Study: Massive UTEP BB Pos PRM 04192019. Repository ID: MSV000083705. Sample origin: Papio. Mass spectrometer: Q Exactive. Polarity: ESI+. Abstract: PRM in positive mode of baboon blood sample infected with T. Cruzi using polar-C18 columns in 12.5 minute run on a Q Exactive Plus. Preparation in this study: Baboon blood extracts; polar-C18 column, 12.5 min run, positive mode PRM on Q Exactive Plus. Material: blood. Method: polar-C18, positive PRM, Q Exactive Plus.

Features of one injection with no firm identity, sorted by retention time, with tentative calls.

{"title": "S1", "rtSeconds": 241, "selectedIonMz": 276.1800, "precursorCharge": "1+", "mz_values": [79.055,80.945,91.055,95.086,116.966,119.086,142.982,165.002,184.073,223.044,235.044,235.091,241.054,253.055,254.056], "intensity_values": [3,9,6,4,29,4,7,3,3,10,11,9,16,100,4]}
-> Ion formula probably C13H26NO5+. The call may need more than this one scan. Much of the strong signal is not assigned to this ion.

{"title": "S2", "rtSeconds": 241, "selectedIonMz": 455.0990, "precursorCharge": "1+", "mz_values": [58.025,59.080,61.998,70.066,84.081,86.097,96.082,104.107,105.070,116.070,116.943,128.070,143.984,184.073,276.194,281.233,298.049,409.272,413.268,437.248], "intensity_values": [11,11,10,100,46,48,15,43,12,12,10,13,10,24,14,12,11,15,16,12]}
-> Fragments with one fitting formula: 116.070 C5H10NO2+, 104.107 C5H14NO+, 96.082 C6H10N+, 86.097 C5H12N+, 84.081 C5H10N+, 70.066 C4H8N+.

{"title": "S3", "rtSeconds": 242, "selectedIonMz": 372.3100, "precursorCharge": "1+", "mz_values": [68.050,69.070,79.054,81.070,84.081,86.097,93.070,95.086,102.055,104.107,112.040,118.065,122.097,128.071,130.065,137.046,139.123,144.081,146.060,153.138,168.080,184.073,185.128,188.055,188.070,195.113,197.129,243.134], "intensity_values": [98,30,13,11,14,82,17,11,13,15,15,41,26,17,76,14,57,31,91,11,39,11,100,17,37,12,14,32], "ion": ["C4H6N+","C5H9+","C6H7+","C6H9+","C5H10N+","C5H12N+","C7H9+","C7H11+","C4H8NO2+","C5H14NO+","C5H6NO2+","C8H8N+","C8H12N+","C6H10NO2+","C9H8N+","","","C10H10N+","","","","","","","","","",""]}
-> Ion formula probably C21H42NO4+. This scan alone may not settle the call. (p = 0.80)
